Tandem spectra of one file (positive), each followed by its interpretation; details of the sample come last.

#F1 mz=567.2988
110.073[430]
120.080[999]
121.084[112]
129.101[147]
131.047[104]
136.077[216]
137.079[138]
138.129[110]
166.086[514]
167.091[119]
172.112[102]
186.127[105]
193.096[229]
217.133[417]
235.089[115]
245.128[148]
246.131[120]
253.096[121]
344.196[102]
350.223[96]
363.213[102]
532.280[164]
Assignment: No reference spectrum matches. No formula scored well. Low-mass fragments fit 172.112 C12H14N+, 138.129 C9H16N+, 120.080 C8H10N+. RT 6.1 min.

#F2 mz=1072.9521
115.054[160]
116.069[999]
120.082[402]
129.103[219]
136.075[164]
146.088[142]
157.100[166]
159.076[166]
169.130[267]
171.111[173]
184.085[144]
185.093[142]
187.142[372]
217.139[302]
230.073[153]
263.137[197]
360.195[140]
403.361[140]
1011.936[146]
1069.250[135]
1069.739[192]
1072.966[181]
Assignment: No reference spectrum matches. No formula scored well. Low-mass fragments fit 116.069 C5H10NO2+, 115.054 C9H7+. RT 6.3 min.

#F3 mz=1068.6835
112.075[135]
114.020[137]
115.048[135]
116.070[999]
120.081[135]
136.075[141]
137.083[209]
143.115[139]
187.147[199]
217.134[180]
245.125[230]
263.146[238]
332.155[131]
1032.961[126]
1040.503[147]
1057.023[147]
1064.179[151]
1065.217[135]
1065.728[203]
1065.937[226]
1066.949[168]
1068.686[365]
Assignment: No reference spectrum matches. No formula scored well. Low-mass fragments fit 120.081 C8H10N+, 116.070 C5H10NO2+. RT 6.4 min.

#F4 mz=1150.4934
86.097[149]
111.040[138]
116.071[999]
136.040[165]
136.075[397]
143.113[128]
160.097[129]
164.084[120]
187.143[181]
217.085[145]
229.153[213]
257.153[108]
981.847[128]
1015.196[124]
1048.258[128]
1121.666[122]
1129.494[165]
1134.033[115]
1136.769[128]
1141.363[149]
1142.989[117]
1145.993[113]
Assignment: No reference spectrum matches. No formula scored well. Low-mass fragments fit 160.097 C7H14NO3+, 116.071 C5H10NO2+, 86.097 C5H12N+. RT 6.4 min.

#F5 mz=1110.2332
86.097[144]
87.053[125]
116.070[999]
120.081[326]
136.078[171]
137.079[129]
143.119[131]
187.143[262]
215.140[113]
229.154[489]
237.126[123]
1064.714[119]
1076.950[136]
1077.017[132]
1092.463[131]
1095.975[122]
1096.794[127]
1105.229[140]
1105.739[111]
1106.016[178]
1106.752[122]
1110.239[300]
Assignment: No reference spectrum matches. No formula scored well. Low-mass fragments fit 143.119 C7H15N2O+, 120.081 C8H10N+, 116.070 C5H10NO2+, 86.097 C5H12N+. RT 6.5 min.

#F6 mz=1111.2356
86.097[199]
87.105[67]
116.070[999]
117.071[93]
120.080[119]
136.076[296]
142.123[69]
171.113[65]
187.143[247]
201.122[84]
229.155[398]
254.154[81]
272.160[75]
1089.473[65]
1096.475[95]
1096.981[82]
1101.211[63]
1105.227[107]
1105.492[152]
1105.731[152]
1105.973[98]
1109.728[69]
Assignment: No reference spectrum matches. No formula scored well. Low-mass fragments fit 142.123 C8H16NO+, 120.080 C8H10N+, 116.070 C5H10NO2+, 86.097 C5H12N+. RT 6.5 min.

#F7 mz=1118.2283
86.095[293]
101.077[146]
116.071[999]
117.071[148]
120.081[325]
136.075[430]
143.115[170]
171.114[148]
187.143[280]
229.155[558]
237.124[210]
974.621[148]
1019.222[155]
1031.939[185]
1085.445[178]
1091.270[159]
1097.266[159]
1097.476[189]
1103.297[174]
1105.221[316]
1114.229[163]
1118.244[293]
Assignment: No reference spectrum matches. No formula scored well. Low-mass fragments fit 120.081 C8H10N+, 116.071 C5H10NO2+. RT 6.6 min.

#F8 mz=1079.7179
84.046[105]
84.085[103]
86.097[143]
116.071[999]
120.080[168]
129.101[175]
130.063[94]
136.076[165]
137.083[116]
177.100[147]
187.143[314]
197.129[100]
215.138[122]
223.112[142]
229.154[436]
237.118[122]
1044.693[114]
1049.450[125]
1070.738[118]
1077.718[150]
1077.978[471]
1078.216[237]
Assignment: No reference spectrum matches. No formula scored well. Low-mass fragments fit 136.076 C8H10NO+, 120.080 C8H10N+, 116.071 C5H10NO2+, 86.097 C5H12N+. RT 6.8 min.

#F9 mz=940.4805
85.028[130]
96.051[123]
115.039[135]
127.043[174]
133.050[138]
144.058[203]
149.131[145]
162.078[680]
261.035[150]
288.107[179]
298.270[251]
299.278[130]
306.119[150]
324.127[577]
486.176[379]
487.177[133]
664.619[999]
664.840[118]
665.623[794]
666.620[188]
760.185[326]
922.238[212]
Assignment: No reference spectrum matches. No formula scored well. Low-mass fragments fit 115.039 C5H7O3+, 85.028 C4H5O2+. RT 10.4 min.

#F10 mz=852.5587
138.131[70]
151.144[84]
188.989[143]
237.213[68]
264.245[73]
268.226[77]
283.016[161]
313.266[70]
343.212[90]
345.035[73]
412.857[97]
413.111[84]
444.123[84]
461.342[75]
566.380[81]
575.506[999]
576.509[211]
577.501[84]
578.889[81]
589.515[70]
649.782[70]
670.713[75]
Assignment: Tentative composition C43H83NO13P+. RT 11.7 min.

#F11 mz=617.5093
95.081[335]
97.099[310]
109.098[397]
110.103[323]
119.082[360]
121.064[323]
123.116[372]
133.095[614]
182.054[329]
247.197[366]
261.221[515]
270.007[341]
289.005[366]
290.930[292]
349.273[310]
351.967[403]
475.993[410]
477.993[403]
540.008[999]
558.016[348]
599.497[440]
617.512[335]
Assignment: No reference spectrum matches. No formula scored well. Losses from the precursor: H2O to 599.497. Low-mass fragments fit 123.116 C9H15+. RT 13.6 min.

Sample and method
Organism: Solanum tuberosum
Mass spectrometer: maXis Impact
Material: potato tuber
Flesh color: White
Treatment: Fries
Method: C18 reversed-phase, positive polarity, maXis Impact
Strain: Russet Burbank
Data set: Potato Metabolites - C18-LC-MS/MS - Positive Polarity
